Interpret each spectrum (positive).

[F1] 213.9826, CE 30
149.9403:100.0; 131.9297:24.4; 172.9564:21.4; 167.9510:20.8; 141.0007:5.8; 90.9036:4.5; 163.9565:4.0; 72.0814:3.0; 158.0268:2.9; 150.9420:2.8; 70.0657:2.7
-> Likely inorganic or metal-containing ion. Retention time: 11.7 min.

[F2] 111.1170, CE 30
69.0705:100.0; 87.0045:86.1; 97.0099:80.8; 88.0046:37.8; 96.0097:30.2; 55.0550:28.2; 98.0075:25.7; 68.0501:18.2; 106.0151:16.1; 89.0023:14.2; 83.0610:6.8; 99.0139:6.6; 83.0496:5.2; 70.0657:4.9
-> Best ion formula, uncertain: C8H15+. Much of the strong signal is not assigned to this ion. The spectrum may be mixed. Retention time: 11.7 min.

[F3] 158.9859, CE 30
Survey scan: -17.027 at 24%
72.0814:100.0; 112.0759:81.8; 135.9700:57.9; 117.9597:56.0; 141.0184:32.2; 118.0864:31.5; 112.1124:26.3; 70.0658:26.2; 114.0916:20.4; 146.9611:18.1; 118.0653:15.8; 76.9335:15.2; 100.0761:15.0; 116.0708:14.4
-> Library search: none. No confident formula. Retention time: 11.6 min.

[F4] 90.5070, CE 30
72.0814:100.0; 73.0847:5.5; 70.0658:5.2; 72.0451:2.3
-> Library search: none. No confident formula. The spectrum may be mixed. Retention time: 11.8 min.

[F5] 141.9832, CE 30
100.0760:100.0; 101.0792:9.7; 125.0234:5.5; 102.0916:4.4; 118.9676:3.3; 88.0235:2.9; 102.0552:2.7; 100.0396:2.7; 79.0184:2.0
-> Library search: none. No confident formula. The spectrum may be mixed. Retention time: 11.8 min.

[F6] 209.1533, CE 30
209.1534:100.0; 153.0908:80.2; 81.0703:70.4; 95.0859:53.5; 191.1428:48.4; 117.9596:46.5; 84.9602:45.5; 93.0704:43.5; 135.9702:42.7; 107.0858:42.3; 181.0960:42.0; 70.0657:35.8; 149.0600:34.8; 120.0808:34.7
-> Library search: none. No confident formula. Precursor loses H2O to 191.1428, C4H8 to 153.0908. Fragments with one fitting formula: 107.0858 C8H11+, 95.0859 C7H11+, 93.0704 C7H9+, 81.0703 C6H9+. The spectrum may be mixed. Retention time: 11.7 min.

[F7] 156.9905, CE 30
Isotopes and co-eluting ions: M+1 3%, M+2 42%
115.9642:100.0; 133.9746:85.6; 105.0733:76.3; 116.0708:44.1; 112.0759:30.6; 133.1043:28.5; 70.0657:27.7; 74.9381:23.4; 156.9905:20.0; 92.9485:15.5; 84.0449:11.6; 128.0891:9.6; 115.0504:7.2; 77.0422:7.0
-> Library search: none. No confident formula. Retention time: 11.8 min.

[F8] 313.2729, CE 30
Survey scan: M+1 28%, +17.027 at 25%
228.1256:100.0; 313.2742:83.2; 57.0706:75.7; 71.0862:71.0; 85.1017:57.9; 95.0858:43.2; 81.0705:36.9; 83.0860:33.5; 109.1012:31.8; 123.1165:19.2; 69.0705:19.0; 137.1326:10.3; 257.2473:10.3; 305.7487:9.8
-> The ion is C19H37O3+. Retention time: 11.7 min.
Fragment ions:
  57.0706 C4H9+
  69.0705 C5H9+
  71.0862 C5H11+
  81.0705 C6H9+
  83.0860 C6H11+
  85.1017 C6H13+
  95.0858 C7H11+
  109.1012 C8H13+
  123.1165 C9H15+ (C10H22O3 lost)
  137.1326 C10H17+ (C9H20O3 lost)
  257.2473 C16H33O2+ (C3H4O lost)
  313.2742 C19H37O3+ (precursor)

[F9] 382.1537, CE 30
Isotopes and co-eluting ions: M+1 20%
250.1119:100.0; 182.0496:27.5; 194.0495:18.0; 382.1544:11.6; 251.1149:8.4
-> Likely CSc1nc(NCC=C(C)C)c2ncn(C3OC(CO)C(O)C3O)c2n1 (C16H23N5O4S, [M+H]+). Retention time: 11.7 min.
Candidates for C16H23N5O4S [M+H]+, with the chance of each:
  CSc1nc(NCC=C(C)C)c2ncn(C3OC(CO)C(O)C3O)c2n1: 75%
  something else: 25%
Fragment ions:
  182.0496 C6H8N5S+
  194.0495 C7H8N5S+ (C9H16O4 lost)
  250.1119 C11H16N5S+ (C5H8O4 lost)
  382.1544 C16H24N5O4S+ (precursor)

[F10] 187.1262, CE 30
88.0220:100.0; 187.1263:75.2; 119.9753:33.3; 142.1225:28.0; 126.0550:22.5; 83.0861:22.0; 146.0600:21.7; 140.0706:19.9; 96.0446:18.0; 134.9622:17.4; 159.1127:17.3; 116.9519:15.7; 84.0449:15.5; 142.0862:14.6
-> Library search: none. No confident formula. Fragments with one fitting formula: 83.0861 C6H11+. The spectrum may be mixed. Retention time: 11.6 min.

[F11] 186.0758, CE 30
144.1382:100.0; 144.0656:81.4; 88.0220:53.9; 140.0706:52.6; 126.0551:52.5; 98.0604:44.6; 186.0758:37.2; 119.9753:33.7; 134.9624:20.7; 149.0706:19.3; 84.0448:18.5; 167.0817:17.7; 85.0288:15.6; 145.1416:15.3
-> Best ion formula, uncertain: C8H12NO4+. The spectrum may be mixed. Retention time: 11.8 min.

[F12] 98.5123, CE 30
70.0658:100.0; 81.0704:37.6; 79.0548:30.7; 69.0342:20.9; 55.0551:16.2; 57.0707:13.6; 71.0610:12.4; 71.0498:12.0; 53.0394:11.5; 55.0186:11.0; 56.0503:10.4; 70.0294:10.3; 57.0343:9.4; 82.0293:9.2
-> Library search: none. No confident formula. Retention time: 11.6 min.

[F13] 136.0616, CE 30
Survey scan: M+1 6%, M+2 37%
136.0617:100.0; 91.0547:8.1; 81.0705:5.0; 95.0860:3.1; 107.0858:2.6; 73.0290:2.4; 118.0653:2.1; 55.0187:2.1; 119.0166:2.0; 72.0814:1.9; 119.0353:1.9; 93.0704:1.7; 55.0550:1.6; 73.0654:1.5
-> Best ion formula, uncertain: C5H6N5+. Retention time: 11.6 min.

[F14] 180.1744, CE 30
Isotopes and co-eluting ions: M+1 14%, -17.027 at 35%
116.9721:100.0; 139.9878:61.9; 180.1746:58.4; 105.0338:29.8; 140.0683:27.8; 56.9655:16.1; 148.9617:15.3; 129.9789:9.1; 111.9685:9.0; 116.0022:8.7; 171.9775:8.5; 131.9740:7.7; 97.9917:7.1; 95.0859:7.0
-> The ion is C12H22N+. Possibly formed in the source. Much of the strong signal is not assigned to this ion. Retention time: 11.7 min.

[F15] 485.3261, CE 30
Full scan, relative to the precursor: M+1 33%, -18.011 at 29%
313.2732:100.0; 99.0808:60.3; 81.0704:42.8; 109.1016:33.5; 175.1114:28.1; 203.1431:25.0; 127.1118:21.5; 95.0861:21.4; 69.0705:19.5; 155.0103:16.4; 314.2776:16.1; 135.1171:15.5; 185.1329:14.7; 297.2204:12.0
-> Likely formula C30H44O5 ([M+H]+, ion C30H45O5+). This scan alone may not settle the call. Retention time: 11.8 min.
Fragment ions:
  69.0705 C5H9+
  81.0704 C6H9+
  95.0861 C7H11+
  99.0808 C6H11O+
  109.1016 C8H13+
  127.1118 C8H15O+
  135.1171 C10H15+
  175.1114 C12H15O+
  185.1329 C14H17+
  203.1431 C14H19O+
  313.2732 C19H37O3+ (C11H8O2 lost)

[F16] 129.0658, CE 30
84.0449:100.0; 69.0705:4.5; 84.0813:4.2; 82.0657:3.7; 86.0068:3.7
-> Likely Glutamine, NC(=O)CCC(N)C(=O)O (C5H10N2O3, [M+H-H2O]+). The spectrum may be mixed. Retention time: 11.7 min.
Candidates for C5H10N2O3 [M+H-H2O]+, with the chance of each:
  Glutamine, NC(=O)CCC(N)C(=O)O: 86%
  something else: 14%
Fragment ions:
  84.0449 C4H6NO+ (CH3NO lost)

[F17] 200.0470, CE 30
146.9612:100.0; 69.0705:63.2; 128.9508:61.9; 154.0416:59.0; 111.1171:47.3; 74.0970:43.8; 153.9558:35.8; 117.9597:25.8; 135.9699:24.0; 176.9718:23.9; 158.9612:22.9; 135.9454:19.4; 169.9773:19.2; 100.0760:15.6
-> Likely formula C9H10ClNO2 ([M+H]+, ion C9H11ClNO2+). Much of the strong signal is not assigned to this ion. The spectrum may be mixed. Retention time: 11.7 min.

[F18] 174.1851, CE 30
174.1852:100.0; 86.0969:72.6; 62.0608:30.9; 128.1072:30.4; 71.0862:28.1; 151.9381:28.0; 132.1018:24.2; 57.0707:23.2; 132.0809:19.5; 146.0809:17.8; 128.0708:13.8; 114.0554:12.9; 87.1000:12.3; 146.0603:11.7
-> Likely formula C10H23NO ([M+H]+, ion C10H24NO+). The spectrum may be mixed. Retention time: 11.8 min.

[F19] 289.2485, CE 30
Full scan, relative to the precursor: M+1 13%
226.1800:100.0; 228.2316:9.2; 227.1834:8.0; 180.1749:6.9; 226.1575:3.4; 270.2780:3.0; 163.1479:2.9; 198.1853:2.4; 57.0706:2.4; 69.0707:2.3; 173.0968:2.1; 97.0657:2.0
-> Likely formula C15H29NO3 ([M+NH4]+, ion C15H33N2O3+). Retention time: 11.7 min.
Candidates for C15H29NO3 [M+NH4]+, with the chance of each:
  CN(C)C(=O)CCCCCCCCCCCC(=O)O (in silico): 6%
  CCNC(=O)CCCCCCCCCCCC(=O)O (in silico): 5%
  N-Dodecanoyl-N-methylglycine, CCCCCCCCCCCC(=O)N(C)CC(=O)O: 5%
  Gly-C13:0, CCCCCCCCCCCCC(=O)NCC(=O)O: 5%
  something else: 79%
Fragment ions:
  180.1749 C12H22N+ (C3H11NO3 lost)
  226.1800 C13H24NO2+ (C2H9NO lost)
  228.2316 C14H30NO+ (CH3NO2 lost)

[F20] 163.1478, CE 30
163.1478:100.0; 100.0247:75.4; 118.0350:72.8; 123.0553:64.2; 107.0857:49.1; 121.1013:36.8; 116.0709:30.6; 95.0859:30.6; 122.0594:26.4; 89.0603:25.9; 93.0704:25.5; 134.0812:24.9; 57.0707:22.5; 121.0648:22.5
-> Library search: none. No confident formula. Precursor loses C3H6 to 121.1013, C4H8 to 107.0857, C5H8 to 95.0859. Fragments with one fitting formula: 121.1013 C9H13+, 107.0857 C8H11+, 95.0859 C7H11+, 93.0704 C7H9+. The spectrum may be mixed. Retention time: 11.7 min.

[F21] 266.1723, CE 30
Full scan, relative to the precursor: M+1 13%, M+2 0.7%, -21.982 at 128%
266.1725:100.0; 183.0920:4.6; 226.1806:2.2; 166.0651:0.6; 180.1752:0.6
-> The ion is C13H25NNaO3+. This ion alone may not settle the call. Retention time: 11.7 min.

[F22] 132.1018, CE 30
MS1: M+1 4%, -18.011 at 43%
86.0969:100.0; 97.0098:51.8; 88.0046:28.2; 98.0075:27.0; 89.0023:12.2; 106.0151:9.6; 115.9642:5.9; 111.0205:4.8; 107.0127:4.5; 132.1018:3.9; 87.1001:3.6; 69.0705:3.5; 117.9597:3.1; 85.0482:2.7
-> Tentatively Leucine, CC(C)CC(N)C(=O)O or a related isomer (C6H13NO2, [M+H]+). Much of the strong signal is not assigned to this ion. Retention time: 11.6 min.

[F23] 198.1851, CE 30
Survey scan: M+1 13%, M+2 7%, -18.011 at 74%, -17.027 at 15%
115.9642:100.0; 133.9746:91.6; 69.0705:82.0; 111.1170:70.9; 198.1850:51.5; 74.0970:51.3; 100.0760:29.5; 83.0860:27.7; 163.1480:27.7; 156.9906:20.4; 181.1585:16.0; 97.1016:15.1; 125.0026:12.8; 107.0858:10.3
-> Best ion formula, uncertain: C12H24NO+. Retention time: 11.7 min.
Fragment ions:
  69.0705 C5H9+ (C7H15NO lost)
  74.0970 C4H12N+ (C8H12O lost)
  83.0860 C6H11+ (C6H13NO lost)
  97.1016 C7H13+ (C5H11NO lost)
  100.0760 C5H10NO+ (C7H14 lost)
  107.0858 C8H11+ (C4H13NO lost)
  111.1170 C8H15+ (C4H9NO lost)
  163.1480 C12H19+ (H2O + NH3 lost)
  181.1585 C12H21O+ (NH3 lost)
  198.1850 C12H24NO+ (precursor)

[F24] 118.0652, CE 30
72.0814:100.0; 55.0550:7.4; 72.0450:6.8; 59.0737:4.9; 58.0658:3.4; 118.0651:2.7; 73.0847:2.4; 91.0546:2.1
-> The ion is C8H8N+. Much of the strong signal is not assigned to this ion. The spectrum may be mixed. Retention time: 11.7 min.

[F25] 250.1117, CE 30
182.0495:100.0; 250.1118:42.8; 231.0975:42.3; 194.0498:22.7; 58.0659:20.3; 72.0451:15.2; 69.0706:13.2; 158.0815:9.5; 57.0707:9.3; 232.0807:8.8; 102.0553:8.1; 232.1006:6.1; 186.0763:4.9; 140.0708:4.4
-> Best ion formula, uncertain: C9H17N2O6+. What was isolated is the M+1 isotope of that ion. Retention time: 11.7 min.

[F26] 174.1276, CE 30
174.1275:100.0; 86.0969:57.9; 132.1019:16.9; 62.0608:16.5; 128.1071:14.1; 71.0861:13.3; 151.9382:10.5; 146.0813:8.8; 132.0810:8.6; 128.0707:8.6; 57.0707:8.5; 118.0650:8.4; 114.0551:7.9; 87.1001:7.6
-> Best ion formula, uncertain: C12H16N+. The spectrum may be mixed. Retention time: 11.6 min.

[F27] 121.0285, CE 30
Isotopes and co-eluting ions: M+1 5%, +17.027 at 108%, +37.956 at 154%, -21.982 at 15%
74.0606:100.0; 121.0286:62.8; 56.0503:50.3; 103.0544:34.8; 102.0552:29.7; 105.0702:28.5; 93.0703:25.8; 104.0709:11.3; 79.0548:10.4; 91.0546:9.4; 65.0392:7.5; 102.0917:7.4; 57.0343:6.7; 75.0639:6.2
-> Best ion formula, uncertain: C7H5O2+. The call may need more than this one scan. Retention time: 11.7 min.

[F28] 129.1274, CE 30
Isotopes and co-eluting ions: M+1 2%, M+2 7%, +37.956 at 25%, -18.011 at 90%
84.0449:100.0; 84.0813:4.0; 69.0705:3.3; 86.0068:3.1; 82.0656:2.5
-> Best ion formula, uncertain: C8H17O+. This ion alone may not settle the call. Much of the strong signal is not assigned to this ion. Retention time: 11.6 min.

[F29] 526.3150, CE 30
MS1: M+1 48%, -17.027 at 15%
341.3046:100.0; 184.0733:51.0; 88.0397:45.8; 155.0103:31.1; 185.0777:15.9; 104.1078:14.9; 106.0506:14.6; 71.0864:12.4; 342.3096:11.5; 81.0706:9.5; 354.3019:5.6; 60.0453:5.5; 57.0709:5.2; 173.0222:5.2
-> Tentatively the lipid LPS 18:0 (C24H48NO9P, [M+H]+). Retention time: 11.7 min.
Fragment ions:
  57.0709 C4H9+
  60.0453 C2H6NO+
  71.0864 C5H11+
  81.0706 C6H9+
  88.0397 C3H6NO2+
  104.1078 C5H14NO+
  106.0506 C3H8NO3+
  155.0103 C3H8O5P+
  173.0222 C3H10O6P+
  184.0733 C5H15NO4P+
  341.3046 C21H41O3+ (C3H8NO6P lost)
  354.3019 C21H40NO3+ (C3H9O6P lost)

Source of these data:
Source: Mus musculus
Mass spectrometer: Thermo Q Exactive Orbitrap
Material: kidney
Time: day 21 after surgery
Strain: C57BL/6
Treatment: sham surgery
Method: positive mode
Sample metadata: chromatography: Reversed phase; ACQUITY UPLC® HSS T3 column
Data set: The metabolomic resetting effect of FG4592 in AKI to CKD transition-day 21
